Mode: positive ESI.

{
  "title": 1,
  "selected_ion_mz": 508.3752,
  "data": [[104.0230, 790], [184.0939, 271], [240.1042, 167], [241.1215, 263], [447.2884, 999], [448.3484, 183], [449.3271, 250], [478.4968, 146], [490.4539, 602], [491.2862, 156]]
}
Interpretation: Ion formula probably C26H55NO6P+. Retention time: 22.2 min.

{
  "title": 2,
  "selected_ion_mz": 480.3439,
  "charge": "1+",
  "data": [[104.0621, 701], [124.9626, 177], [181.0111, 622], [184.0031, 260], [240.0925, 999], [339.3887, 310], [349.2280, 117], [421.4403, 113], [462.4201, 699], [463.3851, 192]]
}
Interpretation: Ion formula C24H51NO6P+; adduct and structure open. This scan alone may not settle the call. Retention time: 22.4 min.

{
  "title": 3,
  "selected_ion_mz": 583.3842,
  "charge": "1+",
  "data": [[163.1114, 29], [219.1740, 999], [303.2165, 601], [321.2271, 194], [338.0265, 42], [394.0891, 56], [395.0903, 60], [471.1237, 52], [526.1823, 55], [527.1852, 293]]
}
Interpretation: Ranked ion formulas (unconfirmed): C32H55O9+ (score 0.22, explains 50%). Retention time: 22.6 min.

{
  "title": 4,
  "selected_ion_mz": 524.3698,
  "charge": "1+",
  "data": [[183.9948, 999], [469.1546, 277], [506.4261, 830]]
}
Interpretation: Ion formula probably C26H55NO7P+. This scan alone may not settle the call. Much of the strong signal is not assigned to this ion. Retention time: 22.8 min.

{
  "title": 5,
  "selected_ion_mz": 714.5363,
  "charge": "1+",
  "data": [[133.0858, 80, "C6H13O3+"], [184.0731, 50], [283.2629, 999, "C18H35O2+"], [369.1823, 93], [557.2059, 51], [613.2679, 186], [669.3306, 189]]
}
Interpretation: [M+NH4]+ of C36H72O12; a weak lead is CCCCCCCCCCCCCCCC(=O)OCCOCCOCCOCCOCCOCCOCCOCCOCCOCCO or something close to it. Class: Fatty Acyls. Retention time: 23.4 min.
Ranked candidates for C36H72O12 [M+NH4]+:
  CCCCCCCCCCCCCCCC(=O)OCCOCCOCCOCCOCCOCCOCCOCCOCCOCCO 0.68
  not listed 0.32

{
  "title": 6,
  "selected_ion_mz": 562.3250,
  "data": [[104.1067, 999, "C5H14NO+"], [124.0755, 479, "C7H10NO+"], [180.0429, 80], [184.0722, 48, "C5H15NO4P+"], [296.0892, 112], [341.3039, 212, "C21H41O3+"], [395.3148, 377, "C24H43O4+ (C2H11KNO3P lost)"], [503.2531, 611, "C23H45KO7P+ (C3H9N lost)"], [506.2905, 48], [562.3230, 208, "C26H54KNO7P+ (precursor)"]]
}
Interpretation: Tentatively the lipid LPC 18:0 (C26H54NO7P, [M+K]+). Retention time: 24.4 min.

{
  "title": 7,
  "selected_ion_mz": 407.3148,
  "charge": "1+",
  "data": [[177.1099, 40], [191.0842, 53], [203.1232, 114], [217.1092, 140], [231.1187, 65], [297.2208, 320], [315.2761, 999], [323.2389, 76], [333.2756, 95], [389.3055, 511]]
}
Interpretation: Ion formula C25H43O4+; adduct and structure open. This scan alone may not settle the call. Much of the strong signal is not assigned to this ion. Retention time: 24.7 min.

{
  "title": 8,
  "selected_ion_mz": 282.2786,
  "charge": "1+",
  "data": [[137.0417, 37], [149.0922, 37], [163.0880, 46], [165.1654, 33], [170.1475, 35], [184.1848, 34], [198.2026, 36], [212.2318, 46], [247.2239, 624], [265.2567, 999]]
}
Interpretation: Ion formula probably C18H36NO+. Much of the strong signal is not assigned to this ion. Retention time: 25.3 min.

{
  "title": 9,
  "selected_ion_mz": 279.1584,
  "data": [[111.1108, 157], [121.0651, 189, "C8H9O+ (C8H14O3 lost)"], [125.1168, 187], [149.0232, 999, "C8H5O3+ (C8H18O lost)"], [261.2185, 249]]
}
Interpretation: Likely formula C16H22O4 ([M+H]+, ion C16H23O4+). Retention time: 25.4 min.
Ranked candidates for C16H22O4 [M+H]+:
  Octyl hydrogen phthalate, CCCCCCCCOC(=O)c1ccccc1C(=O)O 0.23
  Diisobutyl phthalate, CC(C)COC(=O)c1ccccc1C(=O)OCC(C)C 0.04
  Dibutyl phthalate, CCCCOC(=O)c1ccccc1C(=O)OCCCC 0.03
  not listed 0.70

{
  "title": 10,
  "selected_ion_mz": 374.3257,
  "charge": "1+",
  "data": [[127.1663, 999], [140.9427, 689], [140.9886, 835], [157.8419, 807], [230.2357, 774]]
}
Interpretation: Ion formula C21H44NO4+; adduct and structure open. This scan alone may not settle the call. Retention time: 25.5 min.

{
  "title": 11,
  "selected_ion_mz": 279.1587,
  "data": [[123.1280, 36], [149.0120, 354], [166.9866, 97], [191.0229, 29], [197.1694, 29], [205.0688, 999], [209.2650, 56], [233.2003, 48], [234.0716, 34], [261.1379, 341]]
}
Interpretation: Ion formula C16H23O4+; adduct and structure open. This scan alone may not settle the call. Much of the strong signal is not assigned to this ion. Retention time: 26.5 min.

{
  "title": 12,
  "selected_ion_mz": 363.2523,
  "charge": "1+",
  "data": [[95.0852, 88, "C7H11+"], [149.0231, 999, "C8H5O3+"], [229.1077, 48], [266.2833, 167], [269.1186, 44], [342.1340, 48], [349.7536, 62]]
}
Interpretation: [M+H]+ of C22H34O4; a weak lead is Diheptyl phthalate, CCCCCCCOC(=O)c1ccccc1C(=O)OCCCCCCC or something close to it. Class: Benzene and substituted derivatives. Retention time: 27.3 min.
Ranked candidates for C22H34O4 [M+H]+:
  Diheptyl phthalate, CCCCCCCOC(=O)c1ccccc1C(=O)OCCCCCCC 0.30
  Diisoheptyl phthalate, CC(C)CCCCOC(=O)c1ccccc1C(=O)OCCCCC(C)C 0.07
  not listed 0.63

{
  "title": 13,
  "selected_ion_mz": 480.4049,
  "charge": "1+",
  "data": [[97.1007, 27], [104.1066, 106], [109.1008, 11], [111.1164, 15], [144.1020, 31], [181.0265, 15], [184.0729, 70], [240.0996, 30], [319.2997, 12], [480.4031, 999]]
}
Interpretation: Fragments with one fitting formula: 144.1020 C7H14NO2+, 111.1164 C8H15+, 109.1008 C8H13+, 104.1066 C5H14NO+, 97.1007 C7H13+. Retention time: 27.4 min.

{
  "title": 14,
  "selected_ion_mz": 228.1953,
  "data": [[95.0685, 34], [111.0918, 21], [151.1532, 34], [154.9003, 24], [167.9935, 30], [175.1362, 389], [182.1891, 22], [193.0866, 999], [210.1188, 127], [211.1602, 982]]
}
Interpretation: Ion formula probably C13H26NO2+. Much of the strong signal is not assigned to this ion. Retention time: 27.6 min.

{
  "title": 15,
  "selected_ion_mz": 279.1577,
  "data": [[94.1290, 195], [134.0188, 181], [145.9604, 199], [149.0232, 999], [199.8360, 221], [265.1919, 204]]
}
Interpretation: Likely formula C16H22O4 ([M+H]+, ion C16H23O4+). Retention time: 28.4 min.

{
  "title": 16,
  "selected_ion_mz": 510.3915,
  "data": [[104.1067, 838, "C5H14NO+"], [124.9999, 18], [184.0731, 146, "C5H15NO4P+"], [369.3359, 23], [510.3900, 999, "C26H57NO6P+ (precursor)"]]
}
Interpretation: Likely formula C26H56NO6P ([M+H]+, ion C26H57NO6P+). Retention time: 28.5 min.

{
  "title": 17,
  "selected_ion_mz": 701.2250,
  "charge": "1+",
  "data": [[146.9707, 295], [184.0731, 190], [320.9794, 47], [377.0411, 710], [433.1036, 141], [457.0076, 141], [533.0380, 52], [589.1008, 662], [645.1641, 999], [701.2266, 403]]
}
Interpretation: Ranked ion formulas (unconfirmed): C34H39FN2O11P+ (score 0.81, explains 95%); C25H42N4O17P+ (score 0.16, explains 93%). Top candidate: [M+H]+ of C34H38FN2O11P. If C34H39FN2O11P+: fragments: 645.1641 C30H31FN2O11P+, 589.1008 C26H23FN2O11P+, 533.0380 C22H15FN2O11P+, 184.0731 C5H15NO4P+. Neutral losses: C4H8 to 645.1641. Retention time: 28.7 min.

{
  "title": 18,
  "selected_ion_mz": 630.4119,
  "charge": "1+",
  "data": [[95.0851, 66, "C7H11+"], [123.0803, 300, "C8H11O+"], [129.0544, 774, "C6H9O3+"], [137.0959, 173, "C9H13O+"], [147.0806, 135, "C10H11O+"], [165.0907, 999, "C10H13O2+"], [239.1277, 713, "C13H19O4+"], [294.3149, 251, "C20H40N+"], [307.2978, 89, "C21H39O+"], [392.2915, 414, "C20H43NO4P+"]]
}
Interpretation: Ion formula probably C33H61NO8P+. This ion alone may not settle the call. Retention time: 28.8 min.

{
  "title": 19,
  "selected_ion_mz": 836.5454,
  "data": [[184.0731, 999, "C5H15NO4P+"], [185.0772, 44], [341.3047, 25], [651.5332, 92], [653.4745, 170], [695.4827, 36], [777.4659, 114, "C43H70O10P+ (C3H9N lost)"], [793.4607, 28]]
}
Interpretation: [M+H]+ of C46H78NO10P; a weak lead is CCCc1oc(CCCCCCCCC(=O)OCC(COP(=O)([O-])OCC[N+](C)(C)C)OC(=O)CCCC=CCC=CCC=CCC=CCCCCCO)c(C)c1C or something close to it. Class: Glycerophospholipids. Retention time: 29.0 min.

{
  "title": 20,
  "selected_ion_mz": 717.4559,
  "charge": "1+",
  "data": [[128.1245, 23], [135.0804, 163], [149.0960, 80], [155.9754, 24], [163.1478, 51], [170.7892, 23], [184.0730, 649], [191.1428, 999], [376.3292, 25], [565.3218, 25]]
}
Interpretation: Ranked ion formulas (unconfirmed): C33H71N2O10P2+ (score 0.12, explains 87%). Fragments with one fitting formula: 163.1478 C12H19+, 149.0960 C10H13O+, 135.0804 C9H11O+. Retention time: 30.1 min.

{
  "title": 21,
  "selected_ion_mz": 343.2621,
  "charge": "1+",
  "data": [[95.0852, 35, "C7H11+"], [109.1009, 29, "C8H13+"], [161.1323, 19, "C12H17+ (C11H18O2 lost)"], [173.1324, 17, "C13H17+ (C10H18O2 lost)"], [201.1635, 22, "C15H21+ (C8H14O2 lost)"], [269.2263, 35, "C20H29+ (C3H6O2 lost)"], [286.2818, 31], [293.2265, 39, "C22H29+ (CH6O2 lost)"], [311.2366, 78, "C22H31O+ (CH4O lost)"], [343.2628, 999, "C23H35O2+ (precursor)"]]
}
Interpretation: Tentatively the lipid FA 22:6 methyl ester (C23H34O2, [M+H]+). Retention time: 30.5 min.

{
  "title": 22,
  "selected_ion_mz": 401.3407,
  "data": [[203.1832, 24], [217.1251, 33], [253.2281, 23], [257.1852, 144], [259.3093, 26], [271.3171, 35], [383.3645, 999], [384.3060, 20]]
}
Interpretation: Ion formula C27H45O2+; adduct and structure open. This scan alone may not settle the call. Much of the strong signal is not assigned to this ion. Retention time: 30.6 min.

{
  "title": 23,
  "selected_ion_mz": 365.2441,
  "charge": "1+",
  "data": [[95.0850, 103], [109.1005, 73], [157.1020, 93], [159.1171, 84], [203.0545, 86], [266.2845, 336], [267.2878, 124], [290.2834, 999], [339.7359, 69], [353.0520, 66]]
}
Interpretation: Ion formula probably C23H34NaO2+. This ion alone may not settle the call. Retention time: 30.8 min.

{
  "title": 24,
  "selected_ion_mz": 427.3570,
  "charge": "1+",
  "data": [[165.0908, 999, "C10H13O2+"], [175.0749, 36], [189.0901, 45, "C12H13O2+"], [191.1068, 98, "C12H15O2+"], [203.1064, 97, "C13H15O2+"], [205.1220, 107, "C13H17O2+"], [219.1371, 41, "C14H19O2+"], [385.3096, 37], [412.3321, 60], [427.3566, 891, "C29H47O2+ (precursor)"]]
}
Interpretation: Ion formula probably C29H47O2+. This scan alone may not settle the call. Retention time: 30.8 min.
Ranked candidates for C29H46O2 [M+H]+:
  CC(C)=CCCC(C)=CCCC(C)CCCC1(C)CCc2c(C)c(O)c(C)c(C)c2O1 0.33
  CC(C)=CCCC(C)=CCCC(C)=CCCC(C)CCc1c(C)c(O)c(C)c(C)c1O 0.05
  not listed 0.62

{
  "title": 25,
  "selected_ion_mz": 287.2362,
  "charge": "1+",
  "data": [[105.0695, 183, "C8H9+ (C12H22O lost)"], [117.0696, 114, "C9H9+ (C11H22O lost)"], [131.0853, 174, "C10H11+ (C10H20O lost)"], [161.0960, 97, "C11H13O+ (C9H18 lost)"], [171.1168, 125, "C13H15+ (C7H16O lost)"], [175.1117, 84, "C12H15O+ (C8H16 lost)"], [177.0675, 94], [243.2105, 152, "C18H27+ (C2H4O lost)"], [269.2259, 314, "C20H29+ (H2O lost)"], [287.2362, 999, "C20H31O+ (precursor)"]]
}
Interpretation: Likely formula C20H32O2 ([M+H-H2O]+, ion C20H31O+). Retention time: 32.3 min.

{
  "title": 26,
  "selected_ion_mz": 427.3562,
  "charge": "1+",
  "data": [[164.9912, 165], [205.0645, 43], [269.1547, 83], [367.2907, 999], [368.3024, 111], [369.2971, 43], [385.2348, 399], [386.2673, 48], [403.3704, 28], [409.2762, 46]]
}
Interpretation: Ion formula probably C29H47O2+. This scan alone may not settle the call. Much of the strong signal is not assigned to this ion. Retention time: 32.3 min.

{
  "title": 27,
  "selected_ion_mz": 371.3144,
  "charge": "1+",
  "data": [[101.0594, 401, "C5H9O2+"], [111.0438, 919, "C6H7O2+"], [116.9689, 54], [129.0544, 999, "C6H9O3+"], [147.0652, 224, "C6H11O4+"], [195.0358, 452], [232.2020, 51], [268.2647, 114], [290.0946, 47], [353.3200, 51]]
}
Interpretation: Likely Di(2-ethylhexyl) adipate, CCCCC(CC)COC(=O)CCCCC(=O)OCC(CC)CCCC (C22H42O4, [M+H]+). Class: Fatty Acyls. Retention time: 32.9 min.
Ranked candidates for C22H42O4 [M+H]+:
  Di(2-ethylhexyl) adipate, CCCCC(CC)COC(=O)CCCCC(=O)OCC(CC)CCCC 0.76
  Dioctyl adipate, CCCCCCCCOC(=O)CCCCC(=O)OCCCCCCCC 0.05
  not listed 0.19

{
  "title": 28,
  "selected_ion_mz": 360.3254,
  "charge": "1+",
  "data": [[107.0725, 8], [122.0962, 301, "C8H12N+"], [123.0998, 23], [360.3258, 999, "C24H42NO+ (precursor)"]]
}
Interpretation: Likely formula C24H41NO ([M+H]+, ion C24H42NO+). Retention time: 33.3 min.
Ranked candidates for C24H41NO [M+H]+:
  N-(2,6-dimethylphenyl)hexadecanamide, CCCCCCCCCCCCCCCC(=O)Nc1c(C)cccc1C 0.35
  N-(4-ethylphenyl)hexadecanamide, CCCCCCCCCCCCCCCC(=O)Nc1ccc(CC)cc1 0.07
  C16 0 N-Acyl 2-phenylethylamine, CCCCCCCCCCCCCCCC(=O)NCCc1ccccc1 0.05
  not listed 0.53

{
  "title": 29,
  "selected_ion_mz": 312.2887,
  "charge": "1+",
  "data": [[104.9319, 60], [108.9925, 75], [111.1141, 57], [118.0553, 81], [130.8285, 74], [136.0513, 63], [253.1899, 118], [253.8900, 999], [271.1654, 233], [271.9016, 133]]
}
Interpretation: Ion formula probably C19H38NO2+. Retention time: 33.6 min.

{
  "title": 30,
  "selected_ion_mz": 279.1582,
  "data": [[149.0230, 999, "C8H5O3+ (C8H18O lost)"], [160.0432, 142], [179.9598, 144], [236.9383, 229]]
}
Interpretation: Likely formula C16H22O4 ([M+H]+, ion C16H23O4+). Class: Benzene and substituted derivatives. Retention time: 33.9 min.
Ranked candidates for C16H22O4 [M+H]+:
  Octyl hydrogen phthalate, CCCCCCCCOC(=O)c1ccccc1C(=O)O 0.26
  Diisobutyl phthalate, CC(C)COC(=O)c1ccccc1C(=O)OCC(C)C 0.07
  Dibutyl phthalate, CCCCOC(=O)c1ccccc1C(=O)OCCCC 0.06
  not listed 0.61

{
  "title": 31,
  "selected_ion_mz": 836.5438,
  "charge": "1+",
  "data": [[146.9828, 39], [184.0729, 999, "C5H15NO4P+"], [185.0770, 51], [207.9980, 53], [651.5349, 121], [653.4734, 437], [653.6032, 77], [695.4871, 67], [760.2031, 34], [777.4675, 88, "C43H70O10P+ (C3H9N lost)"]]
}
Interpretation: [M+H]+ of C46H78NO10P; a weak lead is CCCc1oc(CCCCCCCCC(=O)OCC(COP(=O)([O-])OCC[N+](C)(C)C)OC(=O)CCCC=CCC=CCC=CCC=CCCCCCO)c(C)c1C or something close to it. Retention time: 34.0 min.

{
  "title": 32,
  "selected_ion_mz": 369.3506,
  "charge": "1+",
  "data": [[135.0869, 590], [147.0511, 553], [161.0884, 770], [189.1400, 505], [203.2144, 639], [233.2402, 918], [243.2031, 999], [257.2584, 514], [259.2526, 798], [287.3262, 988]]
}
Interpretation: Ion formula C27H45+; adduct and structure open. This scan alone may not settle the call. Much of the strong signal is not assigned to this ion. Retention time: 34.1 min.

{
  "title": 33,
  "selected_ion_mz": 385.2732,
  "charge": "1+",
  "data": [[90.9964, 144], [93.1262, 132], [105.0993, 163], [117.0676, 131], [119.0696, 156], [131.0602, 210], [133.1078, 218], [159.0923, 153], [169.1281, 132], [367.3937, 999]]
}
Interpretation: Ion formula C25H37O3+; adduct and structure open. This scan alone may not settle the call. Much of the strong signal is not assigned to this ion. Retention time: 34.4 min.

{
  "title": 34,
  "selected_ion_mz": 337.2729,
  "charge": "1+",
  "data": [[93.0696, 63, "C7H9+"], [95.0852, 214, "C7H11+"], [97.1010, 70, "C7H13+"], [109.1010, 159, "C8H13+"], [121.1010, 72, "C9H13+"], [123.1167, 85, "C9H15+"], [133.1009, 59, "C10H13+"], [147.1169, 55, "C11H15+ (C10H22O3 lost)"], [263.2376, 56, "C18H31O+ (C3H6O2 lost)"], [337.2735, 999, "C21H37O3+ (precursor)"]]
}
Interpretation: Probably MG 18:2, C21H38O4, as [M+H-H2O]+. Retention time: 34.6 min.

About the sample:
Source: Papio anubis
Acquired on: LTQ Orbitrap Velos (Thermo Scientific)
Sample metadata: material: fetal cardiac tissue
Data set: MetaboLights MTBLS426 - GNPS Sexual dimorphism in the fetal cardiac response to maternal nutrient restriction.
Keywords: Papio anubis
